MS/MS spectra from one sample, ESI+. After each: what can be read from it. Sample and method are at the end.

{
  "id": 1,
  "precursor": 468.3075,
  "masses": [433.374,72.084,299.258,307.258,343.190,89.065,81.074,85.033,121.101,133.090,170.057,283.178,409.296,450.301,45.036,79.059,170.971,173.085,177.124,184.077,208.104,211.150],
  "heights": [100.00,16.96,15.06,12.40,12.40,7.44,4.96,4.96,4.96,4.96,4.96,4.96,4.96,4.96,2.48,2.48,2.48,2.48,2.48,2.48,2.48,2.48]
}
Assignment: Tentative composition C22H47NO7P+. The call may need more than this one scan. Much of the strong signal is not assigned to this ion. Eluted at 2.6 min.

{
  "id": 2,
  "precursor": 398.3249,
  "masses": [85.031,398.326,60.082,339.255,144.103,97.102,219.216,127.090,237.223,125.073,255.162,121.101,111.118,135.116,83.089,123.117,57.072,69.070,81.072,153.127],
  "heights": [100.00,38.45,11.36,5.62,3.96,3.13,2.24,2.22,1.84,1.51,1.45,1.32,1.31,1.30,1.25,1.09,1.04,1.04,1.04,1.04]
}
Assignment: Tentative composition C23H44NO4+. Much of the strong signal is not assigned to this ion. Eluted at 2.6 min.

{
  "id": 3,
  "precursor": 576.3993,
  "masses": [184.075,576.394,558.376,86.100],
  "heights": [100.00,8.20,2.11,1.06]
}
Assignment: Probably LPC 22:2 or its isomer PC O-22:2, C30H58NO7P, as [M+H]+. Eluted at 2.7 min.
Assigned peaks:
  m/z 184.075 C5H15NO4P+

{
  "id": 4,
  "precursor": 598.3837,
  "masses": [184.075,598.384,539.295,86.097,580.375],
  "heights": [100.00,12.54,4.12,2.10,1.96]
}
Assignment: Tentative composition C30H58NNaO7P+. Likely class: Glycerophospholipids. Another ion of the same compound would help confirm this. Eluted at 2.7 min.

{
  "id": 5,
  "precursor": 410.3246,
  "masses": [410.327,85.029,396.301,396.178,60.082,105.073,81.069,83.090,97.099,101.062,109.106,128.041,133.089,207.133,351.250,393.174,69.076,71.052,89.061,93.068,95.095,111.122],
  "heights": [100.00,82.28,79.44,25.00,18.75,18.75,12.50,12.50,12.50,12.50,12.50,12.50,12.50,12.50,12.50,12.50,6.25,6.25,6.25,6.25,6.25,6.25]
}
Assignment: Tentative composition C24H44NO4+. Eluted at 2.6 min.

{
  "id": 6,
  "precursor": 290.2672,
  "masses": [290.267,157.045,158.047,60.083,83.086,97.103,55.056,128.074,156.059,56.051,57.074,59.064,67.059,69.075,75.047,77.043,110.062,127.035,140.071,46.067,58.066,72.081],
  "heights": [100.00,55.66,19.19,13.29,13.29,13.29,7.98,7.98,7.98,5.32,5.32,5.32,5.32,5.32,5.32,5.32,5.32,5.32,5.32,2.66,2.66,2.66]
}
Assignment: By mass alone: 83.086 C6H11+, 56.051 C3H6N+. Eluted at 2.6 min.

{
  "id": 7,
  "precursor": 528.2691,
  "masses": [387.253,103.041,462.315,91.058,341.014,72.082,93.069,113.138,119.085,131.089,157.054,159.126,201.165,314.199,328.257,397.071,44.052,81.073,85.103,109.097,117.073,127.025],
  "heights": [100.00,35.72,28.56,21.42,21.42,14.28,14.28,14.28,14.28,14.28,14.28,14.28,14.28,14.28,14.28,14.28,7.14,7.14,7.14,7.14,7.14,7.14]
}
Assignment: Losses from the precursor: C2H8NO4P to 387.253. By mass alone: 85.103 C6H13+, 72.082 C4H10N+. Eluted at 2.6 min.

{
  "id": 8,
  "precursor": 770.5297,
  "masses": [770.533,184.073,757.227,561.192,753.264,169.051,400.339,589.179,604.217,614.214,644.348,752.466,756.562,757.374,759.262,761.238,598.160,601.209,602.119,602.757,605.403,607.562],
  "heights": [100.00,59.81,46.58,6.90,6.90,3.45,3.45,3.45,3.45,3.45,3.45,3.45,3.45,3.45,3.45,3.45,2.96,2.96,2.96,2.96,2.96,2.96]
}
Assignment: Tentative composition C42H77NO9P+. Eluted at 2.6 min.

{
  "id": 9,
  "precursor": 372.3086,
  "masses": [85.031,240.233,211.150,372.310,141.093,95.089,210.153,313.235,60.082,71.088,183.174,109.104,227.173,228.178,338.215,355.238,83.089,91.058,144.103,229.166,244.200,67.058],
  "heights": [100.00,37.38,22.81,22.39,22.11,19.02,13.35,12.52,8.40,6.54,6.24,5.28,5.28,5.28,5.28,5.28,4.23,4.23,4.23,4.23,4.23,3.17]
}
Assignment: Tentative composition C21H42NO4+. Much of the strong signal is not assigned to this ion. Eluted at 2.6 min.

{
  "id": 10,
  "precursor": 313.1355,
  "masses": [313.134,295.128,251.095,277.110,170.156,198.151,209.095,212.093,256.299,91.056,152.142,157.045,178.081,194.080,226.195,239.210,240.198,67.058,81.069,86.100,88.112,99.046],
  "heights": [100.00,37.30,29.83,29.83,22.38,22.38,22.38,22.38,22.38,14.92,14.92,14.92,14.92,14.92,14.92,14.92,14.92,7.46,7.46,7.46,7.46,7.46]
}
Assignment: Losses from the precursor: H2O to 295.128. By mass alone: 99.046 C5H7O2+, 88.112 C5H14N+. Eluted at 2.6 min.

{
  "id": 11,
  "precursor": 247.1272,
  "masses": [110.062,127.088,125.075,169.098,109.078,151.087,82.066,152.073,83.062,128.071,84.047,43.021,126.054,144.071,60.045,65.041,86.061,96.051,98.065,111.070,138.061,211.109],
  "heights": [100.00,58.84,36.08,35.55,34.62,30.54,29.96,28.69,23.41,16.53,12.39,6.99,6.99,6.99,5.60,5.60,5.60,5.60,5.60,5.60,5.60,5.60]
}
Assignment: [M+H]+ of C10H18N2O5; a weak lead is 2,4-diacetamido-2,4,6-trideoxy-altrose, CC(=O)NC1C(C)OC(O)C(NC(C)=O)C1O or something close to it. Eluted at 2.7 min.
Assigned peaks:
  m/z 60.045 C2H6NO+ (loss of C8H13NO4)
  m/z 82.066 C5H8N+ (loss of C5H11NO5)
  m/z 83.062 C4H7N2+ (loss of C6H12O5)
  m/z 86.061 C4H8NO+ (loss of C6H11NO4)
  m/z 109.078 C6H9N2+ (loss of C4H10O5)
  m/z 110.062 C6H8NO+ (loss of C4H11NO4)
  m/z 127.088 C6H11N2O+ (loss of C4H8O4)
  m/z 128.071 C6H10NO2+ (loss of C4H9NO3)
  m/z 151.087 C8H11N2O+ (loss of C2H8O4)
  m/z 152.073 C8H10NO2+ (loss of C2H9NO3)
  m/z 169.098 C8H13N2O2+ (loss of C2H6O3)
  m/z 211.109 C10H15N2O3+ (loss of 2 H2O)
Structure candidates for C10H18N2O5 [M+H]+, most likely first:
  2,4-diacetamido-2,4,6-trideoxy-altrose, CC(=O)NC1C(C)OC(O)C(NC(C)=O)C1O 39%
  CC(=O)NC1C(O)OC(C)C(O)C1NC(C)=O 10%
  CC(=O)NC(C(O)O)C1OC(C)C1NC(C)=O 4%
  none of these 47%

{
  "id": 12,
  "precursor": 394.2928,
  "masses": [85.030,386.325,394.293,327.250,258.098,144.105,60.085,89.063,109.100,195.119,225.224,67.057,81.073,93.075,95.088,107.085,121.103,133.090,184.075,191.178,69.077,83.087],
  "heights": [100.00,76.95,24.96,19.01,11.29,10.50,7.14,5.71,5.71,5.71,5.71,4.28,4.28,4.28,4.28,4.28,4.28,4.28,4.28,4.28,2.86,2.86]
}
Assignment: Composition C21H41NNaO4+; not identified further. Another ion of the same compound would help confirm this. Eluted at 2.6 min.

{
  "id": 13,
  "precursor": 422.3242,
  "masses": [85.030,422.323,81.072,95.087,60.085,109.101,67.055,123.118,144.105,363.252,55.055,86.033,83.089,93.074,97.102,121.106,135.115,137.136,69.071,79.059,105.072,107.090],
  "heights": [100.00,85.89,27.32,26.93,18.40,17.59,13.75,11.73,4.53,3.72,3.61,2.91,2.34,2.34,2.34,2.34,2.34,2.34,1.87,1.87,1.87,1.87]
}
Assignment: By mass alone: 123.118 C9H15+, 95.087 C7H11+, 85.030 C4H5O2+, 81.072 C6H9+, 67.055 C5H7+. Eluted at 2.6 min.

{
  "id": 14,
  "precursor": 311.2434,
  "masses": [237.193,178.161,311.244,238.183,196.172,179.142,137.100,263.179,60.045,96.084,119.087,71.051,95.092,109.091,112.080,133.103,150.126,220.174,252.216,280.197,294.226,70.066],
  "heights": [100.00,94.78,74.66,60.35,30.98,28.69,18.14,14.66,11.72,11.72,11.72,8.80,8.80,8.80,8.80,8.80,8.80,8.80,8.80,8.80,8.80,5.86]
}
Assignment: By mass alone: 71.051 C4H7O+, 70.066 C4H8N+, 60.045 C2H6NO+. Eluted at 2.7 min.

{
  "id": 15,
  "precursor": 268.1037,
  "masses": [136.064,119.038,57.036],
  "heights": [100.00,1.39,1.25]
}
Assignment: [M+H]+ of C10H13N5O4; best candidate, uncertain: Adenosine, Nc1ncnc2c1ncn2C1OC(CO)C(O)C1O. Eluted at 2.7 min.
Assigned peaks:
  m/z 136.064 C5H6N5+ (loss of C5H8O4)
Structure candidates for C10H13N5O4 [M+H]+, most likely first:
  Adenosine, Nc1ncnc2c1ncn2C1OC(CO)C(O)C1O 54%
  none of these 46%

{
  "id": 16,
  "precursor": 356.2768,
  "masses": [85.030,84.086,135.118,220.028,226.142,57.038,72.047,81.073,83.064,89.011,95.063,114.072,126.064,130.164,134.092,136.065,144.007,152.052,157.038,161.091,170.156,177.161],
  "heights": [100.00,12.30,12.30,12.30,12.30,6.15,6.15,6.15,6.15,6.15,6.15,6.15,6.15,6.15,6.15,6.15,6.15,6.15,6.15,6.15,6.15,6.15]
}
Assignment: Tentative composition C20H38NO4+. Eluted at 2.7 min.
Assigned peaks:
  m/z 85.030 C4H5O2+
  m/z 135.118 C10H15+
  m/z 170.156 C10H20NO+ (loss of C10H18O3)

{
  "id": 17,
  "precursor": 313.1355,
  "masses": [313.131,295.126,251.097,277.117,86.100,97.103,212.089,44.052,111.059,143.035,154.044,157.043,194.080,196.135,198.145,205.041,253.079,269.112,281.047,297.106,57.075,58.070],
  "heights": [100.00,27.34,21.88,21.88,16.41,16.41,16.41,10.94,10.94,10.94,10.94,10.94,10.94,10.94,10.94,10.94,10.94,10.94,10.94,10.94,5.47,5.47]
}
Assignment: Losses from the precursor: 2 H2O to 277.117. By mass alone: 97.103 C7H13+. Eluted at 2.6 min.

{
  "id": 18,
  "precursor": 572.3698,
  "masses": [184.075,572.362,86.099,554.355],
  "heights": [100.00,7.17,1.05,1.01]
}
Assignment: Tentative composition C28H56NNaO7P+. Another ion of the same compound would help confirm this. Eluted at 2.7 min.

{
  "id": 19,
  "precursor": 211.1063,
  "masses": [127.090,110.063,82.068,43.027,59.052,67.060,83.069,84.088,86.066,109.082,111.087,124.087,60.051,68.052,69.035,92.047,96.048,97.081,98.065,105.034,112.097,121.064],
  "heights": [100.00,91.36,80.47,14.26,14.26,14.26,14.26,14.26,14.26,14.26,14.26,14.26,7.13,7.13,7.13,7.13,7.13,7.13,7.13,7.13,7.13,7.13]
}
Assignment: Tentative composition C10H15N2O3+. Much of the strong signal is not assigned to this ion. Eluted at 2.6 min.

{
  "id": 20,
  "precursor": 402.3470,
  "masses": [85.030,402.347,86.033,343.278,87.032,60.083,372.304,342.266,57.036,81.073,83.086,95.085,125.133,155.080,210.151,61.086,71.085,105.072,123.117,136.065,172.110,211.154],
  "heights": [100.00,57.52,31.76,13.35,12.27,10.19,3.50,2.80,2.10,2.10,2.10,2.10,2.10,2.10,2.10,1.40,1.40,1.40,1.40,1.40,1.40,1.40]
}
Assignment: Losses from the precursor: C3H9N to 343.278. By mass alone: 85.030 C4H5O2+. Eluted at 2.6 min.

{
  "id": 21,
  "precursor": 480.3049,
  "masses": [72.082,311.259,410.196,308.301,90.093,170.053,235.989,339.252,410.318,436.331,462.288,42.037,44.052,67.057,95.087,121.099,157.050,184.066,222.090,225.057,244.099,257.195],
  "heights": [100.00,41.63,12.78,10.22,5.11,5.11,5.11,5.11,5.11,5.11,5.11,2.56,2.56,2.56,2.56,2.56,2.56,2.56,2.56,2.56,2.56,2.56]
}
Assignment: By mass alone: 90.093 C4H12NO+, 72.082 C4H10N+. Eluted at 2.6 min.

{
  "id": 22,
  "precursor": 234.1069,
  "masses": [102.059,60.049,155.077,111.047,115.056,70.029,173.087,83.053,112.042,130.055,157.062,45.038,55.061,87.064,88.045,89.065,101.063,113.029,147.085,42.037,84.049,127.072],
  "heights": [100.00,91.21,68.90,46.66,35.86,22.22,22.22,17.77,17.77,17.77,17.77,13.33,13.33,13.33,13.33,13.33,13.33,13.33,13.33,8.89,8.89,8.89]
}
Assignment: By mass alone: 115.056 C9H7+, 70.029 C3H4NO+. Eluted at 2.6 min.

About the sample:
Organism: Haliotis discus hannai
Acquired on: ABI Sciex 5600 TripleTOF
Sample: treatment: 31 °C acute heat for 3 hours; material: hepatopancreas; method: positive ion mode, HILIC; acclimation: 30 °C for 62 days; heat exposure: group H exposure to 31°C for 3hours; chromatography: HILIC; Acquity UPLC BEH Amide (100 x 2.1mm, 1.7µm)
Data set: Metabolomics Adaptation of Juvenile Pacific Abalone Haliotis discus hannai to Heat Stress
